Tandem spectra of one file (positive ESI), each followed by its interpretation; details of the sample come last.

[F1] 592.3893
87.044 11 C4H7O2+
89.060 100 C4H9O2+
131.070 4
133.086 64
175.096 2
177.112 18 C8H17O4+
221.138 3
547.332 3
Interpretation: C26H58NO13+; most likely C26H54O13 as [M+NH4]+. No structure assigned. Class: Organooxygen compounds. RT = 3.0 min.
Candidates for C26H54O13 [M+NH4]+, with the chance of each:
  CCOCCOCCOCCOCCOCCOCCOCCOCCOCCOCCOCCOCCO, p=43%
  OCCOCCOCCOCCOCCOCCCCOCCOCCOCCOCCOCCOCCO, p=5%
  something else, p=52%

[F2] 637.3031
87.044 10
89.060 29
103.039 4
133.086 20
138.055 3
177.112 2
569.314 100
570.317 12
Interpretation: By mass alone: 89.060 C4H9O2+, 87.044 C4H7O2+. RT = 3.0 min

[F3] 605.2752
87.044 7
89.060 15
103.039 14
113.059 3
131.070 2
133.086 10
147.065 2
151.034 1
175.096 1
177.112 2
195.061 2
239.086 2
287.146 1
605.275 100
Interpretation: Ranked ion formulas (unconfirmed): C23H45N2O16+ 0.59. If C23H45N2O16+: assigned ions: 287.146 C9H23N2O8+, 239.086 C19H11+, 195.061 C5H11N2O6+, 177.112 C8H17O4+, 175.096 C8H15O4+, 151.034 C3H7N2O5+, 147.065 C6H11O4+, 131.070 C6H11O3+, 113.059 C6H9O2+, 103.039 C4H7O3+, 89.060 C4H9O2+, 87.044 C4H7O2+. RT = 3.0 min

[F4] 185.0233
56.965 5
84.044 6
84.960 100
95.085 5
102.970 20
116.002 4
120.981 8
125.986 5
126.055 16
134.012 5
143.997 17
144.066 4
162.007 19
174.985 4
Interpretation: Probably not a sample metabolite as such: calcium adduct ion, CaC5H9N2O3+. RT = 3.0 min

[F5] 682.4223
87.044 17 C4H7O2+
89.060 100 C4H9O2+
90.063 5
101.060 10 C5H9O2+
107.070 3
131.070 4 C6H11O3+
133.086 64
134.089 4
177.112 14 C8H17O4+
447.348 4
613.341 59
614.344 56
615.344 7
Interpretation: C29H64NO16+; most likely C29H60O16 as [M+NH4]+. No structure assigned. A better scan would help confirm this. RT = 3.0 min.
Candidates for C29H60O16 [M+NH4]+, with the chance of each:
  OCCOCCOCCOCCOCCOCCOCCOCC(O)COCCOCCOCCOCCOCCOCCO (in silico), p=7%
  COC(O)COCCOCCOCCOCCOCCOCCOCCOCCOCCOCCOCCOCCOCCO, p=4%
  OCCOCCOCCOCCOCCOCCOCC(O)CC(O)COCCOCCOCCOCCOCCOCCO (in silico), p=3%
  something else, p=86%

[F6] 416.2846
73.065 55 C4H9O+
87.044 4 C4H7O2+
89.060 100 C4H9O2+
90.063 3
107.070 2
117.091 64 C6H13O2+
118.094 2
133.086 54
134.089 2
161.117 15 C8H17O3+
177.112 13 C8H17O4+
399.259 9 C18H39O9+ loss of NH3
Interpretation: Likely 3,6,9,12,15,18,21,24-octaoxahexacosan-1-ol, CCOCCOCCOCCOCCOCCOCCOCCOCCO (C18H38O9, [M+NH4]+). RT = 3.1 min.
Candidates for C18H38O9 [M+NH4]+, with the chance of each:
  3,6,9,12,15,18,21,24-octaoxahexacosan-1-ol, CCOCCOCCOCCOCCOCCOCCOCCOCCO, p=74%
  something else, p=26%

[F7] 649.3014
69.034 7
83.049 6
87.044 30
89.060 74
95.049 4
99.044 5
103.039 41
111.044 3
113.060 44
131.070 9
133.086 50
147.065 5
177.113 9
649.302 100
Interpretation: Ranked ion formulas (unconfirmed): C37H45O10+ 0.50; C25H49N2O17+ 0.24. If right, neutral C37H44O10, [M+H]+. If C37H45O10+: peaks explained: 147.065 C6H11O4+, 131.070 C6H11O3+, 113.060 C6H9O2+, 111.044 C6H7O2+, 103.039 C4H7O3+, 99.044 C5H7O2+, 95.049 C6H7O+, 87.044 C4H7O2+, 83.049 C5H7O+, 69.034 C4H5O+. RT = 3.1 min

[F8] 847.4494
79.054 61 C6H7+
81.034 100 C5H5O+
81.070 28 C6H9+
83.049 57 C5H7O+
91.054 40 C7H7+
93.070 40 C7H9+
95.049 43 C6H7O+
95.085 29 C7H11+
105.070 42 C8H9+
107.049 32 C7H7O+
123.080 35 C8H11O+
131.085 37 C10H11+
138.055 28
847.441 39 C36H72NaO20+ precursor
Interpretation: Best ion formula, uncertain: C36H72NaO20+. This ion alone may not settle the call. RT = 3.1 min

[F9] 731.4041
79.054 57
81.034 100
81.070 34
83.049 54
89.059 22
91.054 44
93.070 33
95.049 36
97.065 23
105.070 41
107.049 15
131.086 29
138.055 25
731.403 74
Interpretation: By mass alone: 138.055 C7H8NO2+, 131.086 C10H11+, 107.049 C7H7O+, 105.070 C8H9+, 97.065 C6H9O+, 95.049 C6H7O+, 93.070 C7H9+, 91.054 C7H7+, 89.059 C4H9O2+, 83.049 C5H7O+, 81.070 C6H9+, 81.034 C5H5O+, 79.054 C6H7+. RT = 3.1 min

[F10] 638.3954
59.050 8 C3H7O+
87.044 68 C4H7O2+
89.060 100 C4H9O2+
90.063 9
103.039 15 C4H7O3+
103.075 8 C5H11O2+
121.086 4
131.070 21 C6H11O3+
133.086 55
134.089 7
175.096 12 C8H15O4+
177.112 13 C8H17O4+
207.123 3
219.123 3
Interpretation: C27H60NO15+; most likely C27H56O15 as [M+NH4]+. No structure assigned. RT = 3.1 min

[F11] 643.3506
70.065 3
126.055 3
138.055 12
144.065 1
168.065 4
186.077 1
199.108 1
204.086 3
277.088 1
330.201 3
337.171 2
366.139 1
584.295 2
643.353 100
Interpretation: By mass alone: 144.065 C6H10NO3+, 70.065 C4H8N+. RT = 3.1 min

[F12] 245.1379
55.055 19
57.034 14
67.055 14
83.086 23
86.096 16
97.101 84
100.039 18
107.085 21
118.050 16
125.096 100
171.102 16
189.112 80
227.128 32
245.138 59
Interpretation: Mass differences fit H2O to 227.128, C6H10O5 to 83.086. By mass alone: 125.096 C8H13O+, 107.085 C8H11+, 97.101 C7H13+, 86.096 C5H12N+, 83.086 C6H11+, 67.055 C5H7+, 57.034 C3H5O+, 55.055 C4H7+. RT = 3.1 min

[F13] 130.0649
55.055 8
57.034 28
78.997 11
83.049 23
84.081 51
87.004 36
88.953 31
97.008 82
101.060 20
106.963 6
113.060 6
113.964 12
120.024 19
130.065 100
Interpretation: Best ion formula, uncertain: C9H8N+. A better scan would help confirm this. Much of the strong signal is not assigned to this ion. RT = 3.1 min

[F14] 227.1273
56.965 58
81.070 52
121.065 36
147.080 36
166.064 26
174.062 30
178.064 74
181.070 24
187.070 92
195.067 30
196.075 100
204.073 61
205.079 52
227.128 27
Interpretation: Mass differences fit C6H10O4 to 81.070. By mass alone: 121.065 C8H9O+, 81.070 C6H9+. RT = 3.1 min

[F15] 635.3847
73.065 2
87.044 16 C4H7O2+
89.060 100 C4H9O2+
131.070 4 C6H11O3+
133.086 50
177.112 11 C8H17O4+
Interpretation: Likely HO-PEG14-OH, OCCOCCOCCOCCOCCOCCOCCOCCOCCOCCOCCOCCOCCOCCO (C28H58O15, [M+H]+). Class: Organooxygen compounds. RT = 3.1 min.
Candidates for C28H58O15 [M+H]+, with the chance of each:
  HO-PEG14-OH, OCCOCCOCCOCCOCCOCCOCCOCCOCCOCCOCCOCCOCCOCCO, p=83%
  something else, p=17%

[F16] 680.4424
73.065 2
87.044 15 C4H7O2+
89.060 100 C4H9O2+
131.070 4 C6H11O3+
133.086 62
175.096 3
177.112 15 C8H17O4+
221.139 2
Interpretation: C30H66NO15+; most likely C30H62O15 as [M+NH4]+. No structure assigned. RT = 3.1 min.
Candidates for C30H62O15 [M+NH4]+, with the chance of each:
  CCOCCOCCOCCOCCOCCOCCOCCOCCOCCOCCOCCOCCOCCOCCO, p=43%
  OCCOCCOCCOCCOCCOCCOCCCCOCCOCCOCCOCCOCCOCCOCCO, p=17%
  something else, p=40%

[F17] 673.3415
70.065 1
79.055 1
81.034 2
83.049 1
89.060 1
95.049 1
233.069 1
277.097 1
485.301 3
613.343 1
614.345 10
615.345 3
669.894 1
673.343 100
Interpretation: Best ion formula, uncertain: C28H58KO15+. This ion alone may not settle the call. RT = 3.1 min

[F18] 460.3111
73.065 52 C4H9O+
87.044 6 C4H7O2+
89.060 100 C4H9O2+
90.063 3
117.091 61 C6H13O2+
131.070 2
133.086 53
134.089 3
161.117 16 C8H17O3+
177.112 13 C8H17O4+
221.138 2
443.285 6 C20H43O10+ loss of NH3
Interpretation: Likely PEG-10EO, CCOCCOCCOCCOCCOCCOCCOCCOCCOCCO (C20H42O10, [M+NH4]+). RT = 3.2 min.
Candidates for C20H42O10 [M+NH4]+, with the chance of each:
  PEG-10EO, CCOCCOCCOCCOCCOCCOCCOCCOCCOCCO, p=74%
  something else, p=26%

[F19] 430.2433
81.070 9 C6H9+
84.081 8 C5H10N+ tetrahydropyridinium (piperidine type)
87.044 2
89.060 2
99.044 6 C5H7O2+
102.091 8 C5H12NO+
115.039 13 C5H7O3+
123.117 27 C9H15+
159.065 28 C7H11O4+
176.092 4
216.123 100 C10H18NO4+
217.126 4
242.139 3
430.243 21 C21H36NO8+ precursor
Interpretation: Likely COC(=O)CCC(=O)OCCN1C(C)(C)CC(OC(=O)CCC(=O)OC)CC1(C)C (C21H35NO8, [M+H]+). Class: Carboxylic acids and derivatives. RT = 3.2 min.
Candidates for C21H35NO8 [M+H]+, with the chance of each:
  COC(=O)CCC(=O)OCCN1C(C)(C)CC(OC(=O)CCC(=O)OC)CC1(C)C, p=78%
  something else, p=22%

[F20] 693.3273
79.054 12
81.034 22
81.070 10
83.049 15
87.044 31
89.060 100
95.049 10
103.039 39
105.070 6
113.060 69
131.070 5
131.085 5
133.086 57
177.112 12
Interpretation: Ranked ion formulas (unconfirmed): C39H49O11+ 0.54. If right, neutral C39H48O11, [M+H]+. If C39H49O11+: fragments: 131.085 C10H11+, 131.070 C6H11O3+, 113.060 C6H9O2+, 105.070 C8H9+, 103.039 C4H7O3+, 95.049 C6H7O+, 87.044 C4H7O2+, 83.049 C5H7O+, 81.070 C6H9+, 81.034 C5H5O+, 79.054 C6H7+. RT = 3.2 min

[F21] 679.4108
73.065 3
87.044 18 C4H7O2+
89.060 100 C4H9O2+
90.063 2
103.039 3
117.091 2
131.070 4 C6H11O3+
133.086 50
175.096 2
177.112 9 C8H17O4+
Interpretation: Likely HO-PEG15-OH, OCCOCCOCCOCCOCCOCCOCCOCCOCCOCCOCCOCCOCCOCCOCCO (C30H62O16, [M+H]+). Class: Organooxygen compounds. RT = 3.2 min.
Candidates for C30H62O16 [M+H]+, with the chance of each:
  HO-PEG15-OH, OCCOCCOCCOCCOCCOCCOCCOCCOCCOCCOCCOCCOCCOCCOCCO, p=86%
  something else, p=14%

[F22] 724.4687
73.065 2
87.044 17 C4H7O2+
89.060 100 C4H9O2+
117.091 2
131.070 5 C6H11O3+
133.086 61
175.096 3
177.112 16 C8H17O4+
221.139 2
Interpretation: Best ion formula, uncertain: C32H70NO16+. RT = 3.2 min.
Candidates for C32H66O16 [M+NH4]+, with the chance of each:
  OCCOCCOCCOCCOCCOCCOCCOCCCCOCCOCCOCCOCCOCCOCCOCCO (in silico), p=11%
  CCOCCOCCOCCOCCOCCOCCOCCOCCOCCOCCOCCOCCOCCOCCOCCO, p=4%
  something else, p=85%

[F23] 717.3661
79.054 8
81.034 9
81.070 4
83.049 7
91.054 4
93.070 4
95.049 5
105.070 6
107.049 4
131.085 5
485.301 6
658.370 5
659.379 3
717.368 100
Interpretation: By mass alone: 131.085 C10H11+, 107.049 C7H7O+, 105.070 C8H9+, 95.049 C6H7O+, 93.070 C7H9+, 91.054 C7H7+, 83.049 C5H7O+, 81.070 C6H9+, 81.034 C5H5O+, 79.054 C6H7+. Ranked ion formulas (unconfirmed): C39H57O10S+ 0.21. RT = 3.2 min

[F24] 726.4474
59.050 8 C3H7O+
87.044 84 C4H7O2+
89.060 100 C4H9O2+
90.063 6
103.039 11 C4H7O3+
103.075 10 C5H11O2+
113.060 3
131.070 24 C6H11O3+
133.086 60
134.089 5
175.097 14 C8H15O4+
177.112 14 C8H17O4+
219.122 3
447.347 3
Interpretation: C31H68NO17+; most likely C31H64O17 as [M+NH4]+. No structure assigned. RT = 3.3 min.
Candidates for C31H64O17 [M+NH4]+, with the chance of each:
  OCCOCCOCCOCCOCCOCCOCCOCC(O)COCCOCCOCCOCCOCCOCCOCCO (in silico), p=7%
  OCCOCCOCCOCCOCCOCCOCCOCCOCC(O)COCCOCCOCCOCCOCCOCCO (in silico), p=3%
  something else, p=90%

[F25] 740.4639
73.065 3
87.044 18 C4H7O2+
89.060 100 C4H9O2+
131.070 5 C6H11O3+
133.086 53
175.096 3
177.112 12 C8H17O4+
Interpretation: Likely HO-PEG16-OH, OCCOCCOCCOCCOCCOCCOCCOCCOCCOCCOCCOCCOCCOCCOCCOCCO (C32H66O17, [M+NH4]+). Class: Organooxygen compounds. RT = 3.3 min.
Candidates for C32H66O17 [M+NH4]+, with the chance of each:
  HO-PEG16-OH, OCCOCCOCCOCCOCCOCCOCCOCCOCCOCCOCCOCCOCCOCCOCCOCCO, p=84%
  something else, p=16%

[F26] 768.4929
79.054 6 C6H7+
81.034 8 C5H5O+
81.070 3
83.049 5 C5H7O+
87.044 21 C4H7O2+
89.060 100 C4H9O2+
95.049 4 C6H7O+
103.039 5 C4H7O3+
131.070 6 C6H11O3+
131.085 4 C10H11+
133.086 58
175.096 3
177.112 14 C8H17O4+
447.348 4
Interpretation: C34H74NO17+; most likely C34H70O17 as [M+NH4]+. No structure assigned. Class: Organooxygen compounds. A better scan would help confirm this. RT = 3.3 min

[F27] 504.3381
73.029 3
73.065 47 C4H9O+
87.044 11 C4H7O2+
89.060 100 C4H9O2+
90.063 3
117.091 53 C6H13O2+
131.070 3
133.086 52
134.089 3
161.117 13 C8H17O3+
177.112 14 C8H17O4+
197.081 17 C10H13O4+
293.137 4
487.313 3
Interpretation: Tentatively CCOCCOCCOCCOCCOCCOCCOCCOCCOCCOCCO (C22H46O11, [M+NH4]+). Class: Organooxygen compounds. RT = 3.3 min.
Candidates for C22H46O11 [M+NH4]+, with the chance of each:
  CCOCCOCCOCCOCCOCCOCCOCCOCCOCCOCCO, p=61%
  something else, p=39%

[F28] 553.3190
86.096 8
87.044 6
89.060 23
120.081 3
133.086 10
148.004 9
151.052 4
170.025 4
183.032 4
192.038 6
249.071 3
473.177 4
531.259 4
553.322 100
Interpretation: By mass alone: 120.081 C8H10N+, 89.060 C4H9O2+, 87.044 C4H7O2+, 86.096 C5H12N+. RT = 3.3 min

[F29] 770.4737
59.050 10 C3H7O+
81.034 3
87.044 94 C4H7O2+
89.060 100 C4H9O2+
90.063 3
103.039 8 C4H7O3+
103.075 11 C5H11O2+
113.060 4 C6H9O2+
131.070 26 C6H11O3+
133.086 60
175.096 16 C8H15O4+
177.112 15 C8H17O4+
219.122 4
447.347 4
Interpretation: Best ion formula, uncertain: C33H72NO18+. RT = 3.3 min

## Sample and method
Organism: Homo sapiens
Instrument: Q Exactive
Study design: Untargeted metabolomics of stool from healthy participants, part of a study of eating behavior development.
Method: C18 RP-UHPLC, Q Exactive, positive mode
Material: stool
Clinical group: healthy
Extract: ethanol-water (9:1)
Project: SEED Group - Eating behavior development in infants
Tags: Metabolomics
